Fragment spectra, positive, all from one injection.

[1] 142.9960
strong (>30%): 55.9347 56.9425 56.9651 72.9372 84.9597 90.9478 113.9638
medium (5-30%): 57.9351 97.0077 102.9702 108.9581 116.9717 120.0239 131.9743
Reads as inorganic or metal-containing ion. Estimated probability 0.80. Retention time: 0.4 min.

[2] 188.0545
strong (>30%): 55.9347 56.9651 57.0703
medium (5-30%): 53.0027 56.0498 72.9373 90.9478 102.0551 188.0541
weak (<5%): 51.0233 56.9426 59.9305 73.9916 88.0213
Small ions: 102.0551 C4H8NO2+, 57.0703 C4H9+, 56.0498 C3H6N+. Formula: undetermined. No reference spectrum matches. Retention time: 1.8 min.

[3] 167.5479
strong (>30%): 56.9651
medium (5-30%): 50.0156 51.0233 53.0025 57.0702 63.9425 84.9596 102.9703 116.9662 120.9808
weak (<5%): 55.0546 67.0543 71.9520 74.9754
Reads as inorganic or metal-containing ion. Estimated probability 0.80. Retention time: 2.2 min.

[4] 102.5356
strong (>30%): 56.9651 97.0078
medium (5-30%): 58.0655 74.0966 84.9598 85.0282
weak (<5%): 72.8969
Formula: undetermined. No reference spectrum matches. Retention time: 4.2 min.

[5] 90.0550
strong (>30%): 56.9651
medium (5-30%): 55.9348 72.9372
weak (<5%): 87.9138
Tentative composition C3H8NO2+. Some main peaks are unassigned, so the spectrum may be mixed. Retention time: 7.0 min.

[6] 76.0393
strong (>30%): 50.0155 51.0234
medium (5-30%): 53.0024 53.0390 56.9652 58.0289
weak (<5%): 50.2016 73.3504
The ion is C2H6NO2+. Some main peaks are unassigned, so the spectrum may be mixed. Retention time: 7.0 min.

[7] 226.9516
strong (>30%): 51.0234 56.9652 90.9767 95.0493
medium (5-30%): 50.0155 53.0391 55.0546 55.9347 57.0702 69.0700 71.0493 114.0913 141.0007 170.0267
Formula: undetermined. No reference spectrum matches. Retention time: 7.7 min.

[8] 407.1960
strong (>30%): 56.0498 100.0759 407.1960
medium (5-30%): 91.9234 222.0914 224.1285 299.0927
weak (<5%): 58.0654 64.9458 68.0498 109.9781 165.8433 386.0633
[M+H]+ of C24H26N2O4; best candidate, uncertain: Carvedilol, COc1ccccc1OCCNCC(O)COc1cccc2[nH]c3ccccc3c12. Class: Indoles and derivatives. Estimated probability 0.69. Retention time: 8.8 min.
Possible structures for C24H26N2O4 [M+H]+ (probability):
- Carvedilol, COc1ccccc1OCCNCC(O)COc1cccc2[nH]c3ccccc3c12 (69%)
- COc1ccccc1OCCNCC(O)COc1cccc2c1[nH]c1ccccc12 (6%)
- something else (25%)
Peak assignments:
- m/z 407.1960 C24H27N2O4+ precursor
- m/z 224.1285 C12H18NO3+
- m/z 222.0914 C15H12NO+
- m/z 100.0759 C5H10NO+
- m/z 68.0498 C4H6N+
- m/z 58.0654 C3H8N+
- m/z 56.0498 C3H6N+

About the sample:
Sample origin: Homo sapiens
Mass spectrometer: Q Exactive
Clinical group: first episode psychosis
Material: plasma
Dataset: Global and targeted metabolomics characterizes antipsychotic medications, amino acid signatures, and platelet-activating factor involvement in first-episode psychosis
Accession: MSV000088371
